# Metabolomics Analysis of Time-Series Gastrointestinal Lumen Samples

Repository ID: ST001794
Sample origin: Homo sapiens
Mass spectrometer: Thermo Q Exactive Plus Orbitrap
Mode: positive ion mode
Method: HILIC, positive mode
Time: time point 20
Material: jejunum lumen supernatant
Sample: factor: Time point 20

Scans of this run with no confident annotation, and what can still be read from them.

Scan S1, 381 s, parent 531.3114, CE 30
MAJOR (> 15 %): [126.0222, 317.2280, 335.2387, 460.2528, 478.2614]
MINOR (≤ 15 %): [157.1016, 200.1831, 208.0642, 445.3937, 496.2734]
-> Tentatively CC(CCC(=O)NCCS(=O)(=O)O)C1CCC2C3C(O)CC4CC(=O)CCC4(C)C3CC(O)C12C or a related isomer (C26H43NO7S, [M+NH4]+). Class: Steroids and steroid derivatives.
Assigned peaks: 126.0222 = C2H8NO3S+; 157.1016 = C12H13+; 208.0642 = C7H14NO4S+; 317.2280 = C24H29+; 335.2387 = C24H31O+; 460.2528 = C26H38NO4S+ (H9NO3 lost); 496.2734 = C26H42NO6S+ (H2O + NH3 lost)

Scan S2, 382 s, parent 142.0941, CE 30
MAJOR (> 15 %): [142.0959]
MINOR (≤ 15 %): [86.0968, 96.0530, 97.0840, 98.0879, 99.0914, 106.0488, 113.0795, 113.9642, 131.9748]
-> Losses from the precursor: C2H6O to 96.0530. No confident formula. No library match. The spectrum may be mixed.

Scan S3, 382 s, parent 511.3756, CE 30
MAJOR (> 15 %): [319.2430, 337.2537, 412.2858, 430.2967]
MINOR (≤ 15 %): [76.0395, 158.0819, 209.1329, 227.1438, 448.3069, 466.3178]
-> C28H51N2O6+; most likely C28H47NO6 as [M+NH4]+. No structure assigned. Class: Steroids and steroid derivatives.
Assigned peaks: 76.0395 = C2H6NO2+; 158.0819 = C7H12NO3+; 209.1329 = C16H17+; 227.1438 = C16H19O+; 412.2858 = C26H38NO3+ (C2H13NO3 lost); 430.2967 = C26H40NO4+ (C2H11NO2 lost); 448.3069 = C26H42NO5+ (C2H9NO lost); 466.3178 = C26H44NO6+ (C2H7N lost)
Ranked candidates for C28H47NO6 [M+NH4]+: CCOC(=O)CNC(=O)CCC(C)C1CCC2C3C(O)CC4CC(O)CCC4(C)C3CC(O)C12C, p=30%; none of these, p=70%

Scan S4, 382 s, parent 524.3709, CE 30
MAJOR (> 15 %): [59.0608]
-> Tentative composition C28H50N3O6+. Another ion of the same compound would help confirm this.
Assigned peaks: 59.0608 = C2H7N2+

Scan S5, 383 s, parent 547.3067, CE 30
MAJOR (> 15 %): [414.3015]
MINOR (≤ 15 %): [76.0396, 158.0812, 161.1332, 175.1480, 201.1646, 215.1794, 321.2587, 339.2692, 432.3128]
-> Ion formula C26H47N2O8S+; adduct and structure open.

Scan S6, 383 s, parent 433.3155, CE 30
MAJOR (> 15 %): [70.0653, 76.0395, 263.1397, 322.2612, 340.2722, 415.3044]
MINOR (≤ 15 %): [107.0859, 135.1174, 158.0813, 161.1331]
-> Ion formula C26H42NO4+; adduct and structure open. The selected precursor is its M+1 isotope peak.

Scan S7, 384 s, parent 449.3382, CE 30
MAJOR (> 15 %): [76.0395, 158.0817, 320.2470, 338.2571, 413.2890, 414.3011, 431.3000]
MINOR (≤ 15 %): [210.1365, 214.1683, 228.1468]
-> Ion formula C26H45N2O4+; adduct and structure open. Another ion of the same compound would help confirm this. The spectrum may be mixed.
Assigned peaks: 76.0395 = C2H6NO2+; 158.0817 = C7H12NO3+; 210.1365 = C11H18N2O2+•; 320.2470 = C19H32N2O2+•; 338.2571 = C19H34N2O3+•; 414.3011 = C26H40NO3+ (H2O + NH3 lost)

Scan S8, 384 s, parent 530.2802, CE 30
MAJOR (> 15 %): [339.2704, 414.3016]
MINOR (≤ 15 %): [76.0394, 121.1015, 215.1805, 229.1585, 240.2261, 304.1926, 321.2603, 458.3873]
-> Ion formula C26H44NO8S+; adduct and structure open.

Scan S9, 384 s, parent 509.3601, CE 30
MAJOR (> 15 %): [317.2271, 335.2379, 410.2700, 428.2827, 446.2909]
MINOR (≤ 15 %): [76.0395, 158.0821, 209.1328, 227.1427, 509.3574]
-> Tentative composition C28H49N2O6+.
Assigned peaks: 76.0395 = C2H6NO2+; 158.0821 = C7H12NO3+; 209.1328 = C16H17+; 227.1427 = C16H19O+; 410.2700 = C26H36NO3+ (C2H13NO3 lost); 446.2909 = C26H40NO5+ (C2H9NO lost); 509.3574 = precursor

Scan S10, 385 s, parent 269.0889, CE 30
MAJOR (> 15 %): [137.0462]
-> Ion formula C10H13N4O5+; adduct and structure open. A better scan would help confirm this.
Assigned peaks: 137.0462 = C5H5N4O+
Ranked candidates for C10H12N4O5 [M+H]+: Inosine, O=c1nc[nH]c2c1ncn2C1OC(CO)C(O)C1O, p=42%; Allopurinol riboside, OCC1OC(n2ncc3c(O)ncnc32)C(O)C1O, p=7%; none of these, p=51%

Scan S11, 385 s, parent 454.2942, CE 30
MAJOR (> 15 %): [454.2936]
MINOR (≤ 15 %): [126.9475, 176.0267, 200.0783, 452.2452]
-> Ion formula C26H41NNaO4+; adduct and structure open. Another ion of the same compound would help confirm this.

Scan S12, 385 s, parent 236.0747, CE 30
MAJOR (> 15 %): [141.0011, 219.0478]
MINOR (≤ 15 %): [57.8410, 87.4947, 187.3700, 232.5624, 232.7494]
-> Ion formula C12H14NO2S+; adduct and structure open.
Assigned peaks: 141.0011 = C6H5O2S+ (C6H9N lost); 219.0478 = C12H11O2S+ (NH3 lost)

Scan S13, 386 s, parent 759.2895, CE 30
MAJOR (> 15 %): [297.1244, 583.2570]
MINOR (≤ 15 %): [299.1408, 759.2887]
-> Tentative composition C39H43N4O12+. Class: Tetrapyrroles and derivatives. A better scan would help confirm this.
Assigned peaks: 297.1244 = C17H17N2O3+; 299.1408 = C17H19N2O3+; 583.2570 = C33H35N4O6+; 759.2887 = precursor

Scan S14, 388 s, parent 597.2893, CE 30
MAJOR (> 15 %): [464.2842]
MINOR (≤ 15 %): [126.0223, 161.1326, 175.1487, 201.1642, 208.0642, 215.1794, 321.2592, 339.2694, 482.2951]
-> Ion formula C26H49N2O9S2+; adduct and structure open.

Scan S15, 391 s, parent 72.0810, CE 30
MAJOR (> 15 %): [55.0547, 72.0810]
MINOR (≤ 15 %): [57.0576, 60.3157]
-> Ion formula C4H10N+; adduct and structure open.
Assigned peaks: 55.0547 = C4H7+ (NH3 lost); 72.0810 = precursor

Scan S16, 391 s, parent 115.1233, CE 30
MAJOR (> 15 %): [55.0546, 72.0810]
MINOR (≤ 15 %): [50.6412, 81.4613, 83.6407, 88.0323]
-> Ion formula C6H15N2+; adduct and structure open.
Assigned peaks: 55.0546 = C4H7+ (C2H8N2 lost); 72.0810 = C4H10N+ (C2H5N lost)

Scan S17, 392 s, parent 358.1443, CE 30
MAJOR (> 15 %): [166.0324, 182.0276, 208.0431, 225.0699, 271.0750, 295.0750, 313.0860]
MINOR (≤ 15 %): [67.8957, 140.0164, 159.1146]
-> Tentative composition C15H24N3O5S+. Class: Carboxylic acids and derivatives.
Assigned peaks: 140.0164 = C6H6NOS+; 166.0324 = C8H8NOS+; 182.0276 = C8H8NO2S+; 208.0431 = C10H10NO2S+; 225.0699 = C10H13N2O2S+; 271.0750 = C11H15N2O4S+ (C4H9NO lost); 295.0750 = C13H15N2O4S+ (C2H9NO lost); 313.0860 = C13H17N2O5S+ (C2H7N lost)
Ranked candidates for C15H20N2O5S [M+NH4]+: CCOC(=O)C(CSc1cc(NC(C)=O)ccc1O)NC(C)=O (in silico), p=11%; none of these, p=89%

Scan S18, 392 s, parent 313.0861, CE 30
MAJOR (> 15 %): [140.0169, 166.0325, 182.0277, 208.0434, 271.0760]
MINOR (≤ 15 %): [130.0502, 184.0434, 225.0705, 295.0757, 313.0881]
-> Likely Acetaminophen mercapturate, CC(=O)Nc1ccc(O)c(SCC(NC(C)=O)C(=O)O)c1 (C13H16N2O5S, [M+H]+). Class: Carboxylic acids and derivatives.
Assigned peaks: 130.0502 = C5H8NO3+ from *CC(NC(C)=O)C(=O)O; 140.0169 = C6H6NOS+; 166.0325 = C8H8NOS+; 182.0277 = C8H8NO2S+ from *Sc1cc(NC(C)=O)ccc1O; 184.0434 = C8H10NO2S+ from *Sc1cc(NC(C)=O)ccc1O; 208.0434 = C10H10NO2S+; 225.0705 = C10H13N2O2S+ (C3H4O3 lost); 271.0760 = C11H15N2O4S+ (C2H2O lost); 295.0757 = C13H15N2O4S+ (H2O lost); 313.0881 = precursor
Ranked candidates for C13H16N2O5S [M+H]+: Acetaminophen mercapturate, CC(=O)Nc1ccc(O)c(SCC(NC(C)=O)C(=O)O)c1, p=75%; none of these, p=25%

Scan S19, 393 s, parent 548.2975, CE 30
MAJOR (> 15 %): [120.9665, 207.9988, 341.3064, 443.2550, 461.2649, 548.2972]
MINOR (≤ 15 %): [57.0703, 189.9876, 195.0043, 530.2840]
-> A weak lead: LPS 18:0, C24H48NO9P, [M+Na]+.
Assigned peaks: 195.0043 = C3H9NaO6P+; 207.9988 = C3H8NNaO6P+; 341.3064 = C21H41O3+; 443.2550 = C21H41NaO6P+; 461.2649 = C21H43NaO7P+ (C3H5NO2 lost); 548.2972 = precursor

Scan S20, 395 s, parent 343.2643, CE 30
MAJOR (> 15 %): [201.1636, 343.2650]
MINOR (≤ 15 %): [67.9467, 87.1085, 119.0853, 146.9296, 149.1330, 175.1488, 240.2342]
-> Tentative composition C23H35O2+.
Assigned peaks: 119.0853 = C9H11+; 149.1330 = C11H17+; 175.1488 = C13H19+; 201.1636 = C15H21+; 343.2650 = precursor

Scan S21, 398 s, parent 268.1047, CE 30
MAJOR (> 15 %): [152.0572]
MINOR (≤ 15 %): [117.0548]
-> Likely 2'-Deoxyguanosine, N=c1nc(O)c2ncn(C3CC(O)C(CO)O3)c2[nH]1 (C10H13N5O4, [M+H]+). Class: Purine nucleosides.
Assigned peaks: 152.0572 = C5H6N5O+ from *n1cnc2c(O)nc(=N)[nH]c21
Ranked candidates for C10H13N5O4 [M+H]+: 2'-Deoxyguanosine, N=c1nc(O)c2ncn(C3CC(O)C(CO)O3)c2[nH]1, p=81%; Nc1nc(=O)[nH]c2c1ncn2C1CC(O)C(CO)O1, p=5%; none of these, p=14%

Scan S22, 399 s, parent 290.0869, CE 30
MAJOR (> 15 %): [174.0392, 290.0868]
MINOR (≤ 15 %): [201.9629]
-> C10H13N5NaO4+; most likely C10H13N5O4 as [M+Na]+. No structure assigned.
Assigned peaks: 174.0392 = C5H5N5NaO+; 290.0868 = precursor
Ranked candidates for C10H13N5O4 [M+Na]+: 2'-Deoxyguanosine, N=c1nc(O)c2ncn(C3CC(O)C(CO)O3)c2[nH]1, p=42%; Nc1nc(=O)c2ncn(C3OC(CO)CC3O)c2[nH]1, p=4%; none of these, p=54%

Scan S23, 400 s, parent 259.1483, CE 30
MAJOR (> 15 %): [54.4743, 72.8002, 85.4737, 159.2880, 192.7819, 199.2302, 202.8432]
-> Ion formula C12H23N2O2S+; adduct and structure open. A better scan would help confirm this. Some main peaks are unassigned, so the spectrum may be mixed.

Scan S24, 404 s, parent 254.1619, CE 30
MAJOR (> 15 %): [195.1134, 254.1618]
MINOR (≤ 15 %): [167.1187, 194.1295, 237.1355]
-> Tentatively Verpacamide A, NC(N)=NCCCC1NC(=O)C2CCCN2C1=O or a related isomer (C11H19N5O2, [M+H]+). Class: Carboxylic acids and derivatives.
Assigned peaks: 167.1187 = C9H15N2O+ (C2H5N3O lost); 194.1295 = C10H16N3O+ (CH4N2O lost); 195.1134 = C10H15N2O2+ (CH5N3 lost); 237.1355 = C11H17N4O2+ (NH3 lost); 254.1618 = precursor
Ranked candidates for C11H19N5O2 [M+H]+: Verpacamide A, NC(N)=NCCCC1NC(=O)C2CCCN2C1=O, p=60%; none of these, p=40%

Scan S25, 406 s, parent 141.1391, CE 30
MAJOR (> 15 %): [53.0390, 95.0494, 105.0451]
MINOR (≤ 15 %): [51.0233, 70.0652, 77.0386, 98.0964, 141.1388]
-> C8H17N2+; most likely C8H16N2 as [M+H]+. No structure assigned. Some main peaks are unassigned, so the spectrum may be mixed. The spectrum may be mixed.

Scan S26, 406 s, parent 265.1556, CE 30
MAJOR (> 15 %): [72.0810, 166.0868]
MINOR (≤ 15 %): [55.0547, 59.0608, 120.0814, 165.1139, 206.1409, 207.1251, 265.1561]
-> Likely Valylphenylalanine, CC(C)C(N)C(=O)NC(Cc1ccccc1)C(=O)O or a close isomer (C14H20N2O3, [M+H]+). Class: Carboxylic acids and derivatives.
Assigned peaks: 55.0547 = C4H7+; 59.0608 = C2H7N2+; 72.0810 = C4H10N+; 120.0814 = C8H10N+; 166.0868 = C9H12NO2+ (C5H9NO lost); 265.1561 = precursor
Ranked candidates for C14H20N2O3 [M+H]+: Valylphenylalanine, CC(C)C(N)C(=O)NC(Cc1ccccc1)C(=O)O, p=76%; none of these, p=24%

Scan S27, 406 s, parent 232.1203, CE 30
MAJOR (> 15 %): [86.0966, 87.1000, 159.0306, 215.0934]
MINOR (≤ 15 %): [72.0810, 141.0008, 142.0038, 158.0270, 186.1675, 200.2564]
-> Losses from the precursor: NH3 to 215.0934. Fragments with one fitting formula: 86.0966 C5H12N+. Often a marker: 86.0966 (leucine or isoleucine immonium); isomers are possible. No confident formula. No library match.

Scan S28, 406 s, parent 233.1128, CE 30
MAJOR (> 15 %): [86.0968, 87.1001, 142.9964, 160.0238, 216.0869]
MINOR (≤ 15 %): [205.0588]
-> Losses from the precursor: NH3 to 216.0869. Fragments with one fitting formula: 86.0968 C5H12N+. Often a marker: 86.0968 (leucine or isoleucine immonium); isomers are possible. No confident formula. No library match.

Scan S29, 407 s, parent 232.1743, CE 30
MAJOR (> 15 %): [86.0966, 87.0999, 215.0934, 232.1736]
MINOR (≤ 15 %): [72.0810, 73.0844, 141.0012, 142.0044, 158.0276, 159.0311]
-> Fragments with one fitting formula: 86.0966 C5H12N+, 72.0810 C4H10N+. Often a marker: 86.0966 (leucine or isoleucine immonium); isomers are possible. No confident formula. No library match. The spectrum may be mixed.

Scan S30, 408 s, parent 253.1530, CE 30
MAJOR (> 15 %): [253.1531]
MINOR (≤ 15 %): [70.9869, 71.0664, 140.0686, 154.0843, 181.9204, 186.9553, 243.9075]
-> Tentative composition C11H22N2NaO3+. Class: Carboxylic acids and derivatives.
Assigned peaks: 140.0686 = C5H11NNaO2+; 154.0843 = C6H13NNaO2+ (C5H9NO lost); 253.1531 = precursor
Ranked candidates for C11H22N2O3 [M+Na]+: Leucylvaline, CC(C)CC(N)C(=O)NC(C(=O)O)C(C)C, p=17%; 2-[[2-(butan-2-ylamino)acetyl]amino]pentanoic acid, CCCC(NC(=O)CNC(C)CC)C(=O)O, p=4%; CC(C)NCCC(=O)NC(C(=O)O)C(C)C, p=4%; none of these, p=75%

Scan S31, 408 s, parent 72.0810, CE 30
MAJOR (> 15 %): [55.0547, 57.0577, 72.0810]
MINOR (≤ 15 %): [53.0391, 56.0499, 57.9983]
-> Ion formula C4H10N+; adduct and structure open.
Assigned peaks: 55.0547 = C4H7+ (NH3 lost); 72.0810 = precursor

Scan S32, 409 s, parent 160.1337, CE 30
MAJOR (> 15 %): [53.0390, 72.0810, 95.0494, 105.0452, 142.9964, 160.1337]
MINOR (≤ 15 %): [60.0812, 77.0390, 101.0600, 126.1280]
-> Ion formula C8H18NO2+; adduct and structure open. Some main peaks are unassigned, so the spectrum may be mixed. The spectrum may be mixed.

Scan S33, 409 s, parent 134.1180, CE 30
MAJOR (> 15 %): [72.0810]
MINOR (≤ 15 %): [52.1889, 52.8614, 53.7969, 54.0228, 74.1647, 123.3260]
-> C6H16NO2+; most likely C6H15NO2 as [M+H]+. No structure assigned. A better scan would help confirm this.
Assigned peaks: 72.0810 = C4H10N+ (C2H6O2 lost)

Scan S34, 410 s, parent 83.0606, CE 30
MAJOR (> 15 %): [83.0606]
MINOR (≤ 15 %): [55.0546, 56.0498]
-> C4H7N2+; most likely C4H6N2 as [M+H]+. No structure assigned. A better scan would help confirm this.
Assigned peaks: 56.0498 = C3H6N+ (HCN lost); 83.0606 = precursor
Ranked candidates for C4H6N2 [M+H]+: Fomepizole, Cc1cn[nH]c1, p=31%; 4-methylimidazole, Cc1cnc[nH]1, p=5%; N-methylpyrazole, Cn1cccn1, p=3%; 5-methyl-1H-pyrazole, Cc1ccn[nH]1, p=3%; 1-Methylimidazole, Cn1ccnc1, p=3%; none of these, p=55%
